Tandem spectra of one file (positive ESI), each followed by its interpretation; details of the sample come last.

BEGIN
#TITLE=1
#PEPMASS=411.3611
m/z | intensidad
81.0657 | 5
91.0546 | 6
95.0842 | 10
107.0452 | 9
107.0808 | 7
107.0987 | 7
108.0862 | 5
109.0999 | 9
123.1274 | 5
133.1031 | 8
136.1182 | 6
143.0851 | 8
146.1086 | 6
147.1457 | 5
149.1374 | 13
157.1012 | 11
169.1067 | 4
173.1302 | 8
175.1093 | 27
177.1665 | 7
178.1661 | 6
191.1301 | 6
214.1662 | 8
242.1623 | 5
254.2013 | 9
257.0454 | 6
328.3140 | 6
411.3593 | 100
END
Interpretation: Peaks explained: 157.1012 C12H13+, 143.0851 C11H11+, 109.0999 C8H13+, 91.0546 C7H7+. Best ion formula, uncertain: C29H47O+. It comes off at 705 s.

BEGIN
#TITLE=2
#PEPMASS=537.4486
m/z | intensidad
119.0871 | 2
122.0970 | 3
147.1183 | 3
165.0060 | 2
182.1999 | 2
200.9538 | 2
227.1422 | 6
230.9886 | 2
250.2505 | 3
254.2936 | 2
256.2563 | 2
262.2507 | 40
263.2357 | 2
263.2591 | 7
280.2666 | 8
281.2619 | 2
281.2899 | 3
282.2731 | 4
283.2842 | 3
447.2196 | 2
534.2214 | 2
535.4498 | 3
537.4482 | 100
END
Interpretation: Best ion formula, uncertain: C31H62NaO5+. Another ion of the same compound would help confirm this. It comes off at 705 s.

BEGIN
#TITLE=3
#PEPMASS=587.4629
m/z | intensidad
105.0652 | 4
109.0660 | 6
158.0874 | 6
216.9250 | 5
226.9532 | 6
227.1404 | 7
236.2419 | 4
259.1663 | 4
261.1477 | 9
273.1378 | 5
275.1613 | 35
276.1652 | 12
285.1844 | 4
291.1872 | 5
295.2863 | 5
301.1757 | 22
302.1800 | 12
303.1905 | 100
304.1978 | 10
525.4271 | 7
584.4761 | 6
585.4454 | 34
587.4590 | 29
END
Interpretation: Best ion formula, uncertain: C37H63O5+. A better scan would help confirm this. Some main peaks are unassigned, so the spectrum may be mixed. It comes off at 705 s.

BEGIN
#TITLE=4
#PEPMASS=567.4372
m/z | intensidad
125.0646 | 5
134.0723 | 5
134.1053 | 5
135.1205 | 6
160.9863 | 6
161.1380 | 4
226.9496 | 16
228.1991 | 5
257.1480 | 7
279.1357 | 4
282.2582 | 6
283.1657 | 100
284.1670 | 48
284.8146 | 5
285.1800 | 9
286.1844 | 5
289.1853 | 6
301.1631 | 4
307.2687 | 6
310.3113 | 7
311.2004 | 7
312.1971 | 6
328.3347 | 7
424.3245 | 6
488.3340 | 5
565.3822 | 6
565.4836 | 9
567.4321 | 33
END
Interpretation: Best ion formula, uncertain: C37H59O4+. A better scan would help confirm this. Some main peaks are unassigned, so the spectrum may be mixed. It comes off at 707 s.

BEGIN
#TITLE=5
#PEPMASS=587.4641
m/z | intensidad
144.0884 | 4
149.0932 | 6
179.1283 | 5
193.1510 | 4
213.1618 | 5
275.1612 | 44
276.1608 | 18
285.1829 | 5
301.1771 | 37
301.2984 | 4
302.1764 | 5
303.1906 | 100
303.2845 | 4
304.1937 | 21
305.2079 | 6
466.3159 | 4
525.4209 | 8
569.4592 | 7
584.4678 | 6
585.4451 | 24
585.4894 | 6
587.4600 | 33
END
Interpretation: The ion is C37H63O5+. A better scan would help confirm this. Some main peaks are unassigned, so the spectrum may be mixed. It comes off at 707 s.

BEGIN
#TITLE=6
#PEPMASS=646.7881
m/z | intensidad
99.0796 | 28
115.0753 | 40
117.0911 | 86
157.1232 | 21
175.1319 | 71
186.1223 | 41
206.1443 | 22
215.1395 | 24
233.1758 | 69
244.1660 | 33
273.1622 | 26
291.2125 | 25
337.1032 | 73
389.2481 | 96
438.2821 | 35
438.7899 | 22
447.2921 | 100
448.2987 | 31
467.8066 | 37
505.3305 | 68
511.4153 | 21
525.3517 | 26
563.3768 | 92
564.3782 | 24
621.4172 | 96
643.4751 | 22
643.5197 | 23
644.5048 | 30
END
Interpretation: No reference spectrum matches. No formula scored well. Small ions: 117.0911 C6H13O2+, 115.0753 C6H11O2+. It comes off at 708 s.

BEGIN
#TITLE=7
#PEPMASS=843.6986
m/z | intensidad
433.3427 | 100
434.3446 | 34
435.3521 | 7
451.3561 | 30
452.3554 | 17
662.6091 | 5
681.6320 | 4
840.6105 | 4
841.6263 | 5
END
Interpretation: Fragment formulas: 451.3561 C31H47O2+, 433.3427 C29H46NaO+. Best ion formula, uncertain: C58H92NaO2+. (p = 0.85). It comes off at 708 s.

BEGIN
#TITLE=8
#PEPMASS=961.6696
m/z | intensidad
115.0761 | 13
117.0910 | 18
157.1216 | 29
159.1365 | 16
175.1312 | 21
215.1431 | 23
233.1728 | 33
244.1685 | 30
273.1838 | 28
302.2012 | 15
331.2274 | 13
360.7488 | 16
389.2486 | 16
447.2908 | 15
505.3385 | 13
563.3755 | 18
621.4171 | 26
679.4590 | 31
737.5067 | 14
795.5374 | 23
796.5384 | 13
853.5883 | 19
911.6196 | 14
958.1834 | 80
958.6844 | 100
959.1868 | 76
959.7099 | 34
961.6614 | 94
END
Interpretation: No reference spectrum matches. No formula scored well. Small ions: 117.0910 C6H13O2+. It comes off at 711 s.

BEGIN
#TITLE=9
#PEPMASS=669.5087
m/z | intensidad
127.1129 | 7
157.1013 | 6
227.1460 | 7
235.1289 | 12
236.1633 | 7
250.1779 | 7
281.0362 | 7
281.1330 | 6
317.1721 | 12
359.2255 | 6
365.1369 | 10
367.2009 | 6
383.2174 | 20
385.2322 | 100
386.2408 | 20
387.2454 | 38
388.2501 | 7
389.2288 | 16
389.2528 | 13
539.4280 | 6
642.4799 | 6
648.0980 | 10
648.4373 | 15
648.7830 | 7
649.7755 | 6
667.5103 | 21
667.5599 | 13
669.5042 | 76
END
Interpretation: Best ion formula, uncertain: C42H69O6+. A better scan would help confirm this. Some main peaks are unassigned, so the spectrum may be mixed. It comes off at 714 s.

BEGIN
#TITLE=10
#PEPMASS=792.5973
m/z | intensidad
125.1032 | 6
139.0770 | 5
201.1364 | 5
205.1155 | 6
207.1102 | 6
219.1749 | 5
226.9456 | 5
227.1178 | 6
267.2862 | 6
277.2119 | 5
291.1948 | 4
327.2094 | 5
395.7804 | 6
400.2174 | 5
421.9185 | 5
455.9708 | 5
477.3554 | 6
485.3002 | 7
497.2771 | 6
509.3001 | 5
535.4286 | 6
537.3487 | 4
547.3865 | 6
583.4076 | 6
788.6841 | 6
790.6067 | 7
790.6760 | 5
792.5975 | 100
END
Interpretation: Best ion formula, uncertain: C44H83NNaO9+. Another ion of the same compound would help confirm this. It comes off at 715 s.

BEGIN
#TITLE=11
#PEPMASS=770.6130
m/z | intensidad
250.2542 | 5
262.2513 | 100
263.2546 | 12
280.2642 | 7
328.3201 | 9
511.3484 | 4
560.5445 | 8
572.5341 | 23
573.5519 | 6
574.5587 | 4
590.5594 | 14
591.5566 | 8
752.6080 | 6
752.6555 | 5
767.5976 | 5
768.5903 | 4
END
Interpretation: Main product ions: 328.3201 C20H42NO2+, 280.2642 C18H34NO+, 262.2513 C18H32N+. Ion C44H84NO9+, likely [M+H]+ of C44H83NO9; structure open. Likely class: Sphingolipids. (p = 0.98). It comes off at 718 s.

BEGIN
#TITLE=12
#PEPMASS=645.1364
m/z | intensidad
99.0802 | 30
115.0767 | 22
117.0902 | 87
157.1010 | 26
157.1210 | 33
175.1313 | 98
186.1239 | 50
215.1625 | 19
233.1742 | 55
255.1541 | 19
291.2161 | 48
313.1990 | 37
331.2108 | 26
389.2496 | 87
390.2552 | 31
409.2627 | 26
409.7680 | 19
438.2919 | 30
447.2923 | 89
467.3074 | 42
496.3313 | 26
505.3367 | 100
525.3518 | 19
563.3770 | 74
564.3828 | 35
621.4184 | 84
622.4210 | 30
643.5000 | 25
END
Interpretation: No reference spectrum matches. No formula scored well. Small ions: 157.1010 C12H13+, 99.0802 C6H11O+. It comes off at 722 s.

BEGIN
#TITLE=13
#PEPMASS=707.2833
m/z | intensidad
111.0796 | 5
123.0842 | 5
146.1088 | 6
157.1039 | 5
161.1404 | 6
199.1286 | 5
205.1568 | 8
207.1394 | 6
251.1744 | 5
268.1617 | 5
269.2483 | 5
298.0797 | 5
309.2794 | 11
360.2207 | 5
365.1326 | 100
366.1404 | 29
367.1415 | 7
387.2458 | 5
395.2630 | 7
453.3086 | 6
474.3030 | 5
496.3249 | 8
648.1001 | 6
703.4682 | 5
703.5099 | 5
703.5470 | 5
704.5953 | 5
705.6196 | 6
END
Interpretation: Best ion formula, uncertain: C40H44NaO10+. A better scan would help confirm this. (p = 0.70). It comes off at 729 s.

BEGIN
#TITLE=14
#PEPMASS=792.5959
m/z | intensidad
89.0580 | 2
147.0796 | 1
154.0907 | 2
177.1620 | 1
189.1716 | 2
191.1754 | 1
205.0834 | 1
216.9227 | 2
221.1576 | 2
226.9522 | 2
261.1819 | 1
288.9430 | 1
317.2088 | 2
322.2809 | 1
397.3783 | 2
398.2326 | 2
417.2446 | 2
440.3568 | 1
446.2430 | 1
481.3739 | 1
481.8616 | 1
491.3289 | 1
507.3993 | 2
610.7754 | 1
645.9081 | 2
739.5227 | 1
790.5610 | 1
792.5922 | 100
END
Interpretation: Best ion formula, uncertain: C44H83NNaO9+. Another ion of the same compound would help confirm this. It comes off at 733 s.

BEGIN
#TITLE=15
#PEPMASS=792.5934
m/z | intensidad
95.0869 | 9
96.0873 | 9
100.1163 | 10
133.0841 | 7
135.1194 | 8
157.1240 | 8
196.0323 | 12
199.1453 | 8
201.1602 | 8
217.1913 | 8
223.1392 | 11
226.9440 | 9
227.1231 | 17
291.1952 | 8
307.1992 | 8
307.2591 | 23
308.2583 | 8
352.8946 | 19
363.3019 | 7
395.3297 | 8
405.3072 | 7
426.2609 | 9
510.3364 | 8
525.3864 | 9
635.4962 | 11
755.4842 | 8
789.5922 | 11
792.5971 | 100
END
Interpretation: Tentatively the lipid HexCer 38:2;O3 (C44H83NO9, [M+Na]+). Another ion of the same compound would help confirm this. (p = 0.68). It comes off at 747 s.

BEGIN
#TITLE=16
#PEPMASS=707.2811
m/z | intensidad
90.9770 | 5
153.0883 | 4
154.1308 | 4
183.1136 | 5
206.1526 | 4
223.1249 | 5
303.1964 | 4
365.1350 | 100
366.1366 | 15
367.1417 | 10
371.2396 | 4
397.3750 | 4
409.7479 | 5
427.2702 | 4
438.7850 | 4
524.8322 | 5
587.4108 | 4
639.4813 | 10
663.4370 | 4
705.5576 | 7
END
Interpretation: Fragment formulas: 365.1350 C20H22NaO5+, 153.0883 C7H14NaO2+. Best ion formula, uncertain: C40H44NaO10+. (p = 0.66). It comes off at 753 s.

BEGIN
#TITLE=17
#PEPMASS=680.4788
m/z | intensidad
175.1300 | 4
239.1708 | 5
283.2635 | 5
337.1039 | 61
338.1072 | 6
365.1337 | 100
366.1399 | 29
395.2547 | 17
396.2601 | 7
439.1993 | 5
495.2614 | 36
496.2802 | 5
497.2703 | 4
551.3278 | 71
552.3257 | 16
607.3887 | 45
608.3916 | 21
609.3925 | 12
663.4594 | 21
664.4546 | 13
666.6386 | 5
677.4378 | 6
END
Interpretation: Best ion formula, uncertain: C42H67NO4P+. A better scan would help confirm this. It comes off at 757 s.

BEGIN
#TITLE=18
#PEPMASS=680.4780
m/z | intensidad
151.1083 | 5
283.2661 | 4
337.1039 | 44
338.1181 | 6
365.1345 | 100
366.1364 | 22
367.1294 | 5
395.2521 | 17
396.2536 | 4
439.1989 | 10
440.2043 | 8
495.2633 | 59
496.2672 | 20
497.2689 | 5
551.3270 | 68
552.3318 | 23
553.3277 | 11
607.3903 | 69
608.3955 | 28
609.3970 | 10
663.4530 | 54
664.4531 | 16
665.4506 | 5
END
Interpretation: Best ion formula, uncertain: C42H67NO4P+. Likely class: Organic phosphoric acids and derivatives. A better scan would help confirm this. (p = 0.84). It comes off at 758 s.

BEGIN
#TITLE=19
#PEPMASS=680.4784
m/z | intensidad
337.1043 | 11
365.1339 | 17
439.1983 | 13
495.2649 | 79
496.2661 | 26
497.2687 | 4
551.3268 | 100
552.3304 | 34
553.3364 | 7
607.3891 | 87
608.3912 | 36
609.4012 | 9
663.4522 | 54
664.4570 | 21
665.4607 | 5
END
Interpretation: Main product ions: 663.4522 C42H64O4P+, 607.3891 C38H56O4P+, 551.3268 C34H48O4P+, 495.2649 C30H40O4P+. [M+NH4]+ of C42H63O4P, probably Tris(2,4-di-tert-butylphenyl)phosphate, CC(C)(C)c1ccc(OP(=O)(Oc2ccc(C(C)(C)C)cc2C(C)(C)C)Oc2ccc(C(C)(C)C)cc2C(C)(C)C)c(C(C)(C)C)c1. Likely class: Organic phosphoric acids and derivatives. (p = 0.80). It comes off at 761 s.
Ranked candidates for C42H63O4P [M+NH4]+: 0.80 Tris(2,4-di-tert-butylphenyl)phosphate, CC(C)(C)c1ccc(OP(=O)(Oc2ccc(C(C)(C)C)cc2C(C)(C)C)Oc2ccc(C(C)(C)C)cc2C(C)(C)C)c(C(C)(C)C)c1 | 0.20 none of these

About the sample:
Source: Homo sapiens
Mass spectrometer: maXis
Study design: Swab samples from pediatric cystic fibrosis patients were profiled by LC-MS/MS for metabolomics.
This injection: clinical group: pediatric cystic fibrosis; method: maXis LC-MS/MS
Dataset: Pediatric CF samples
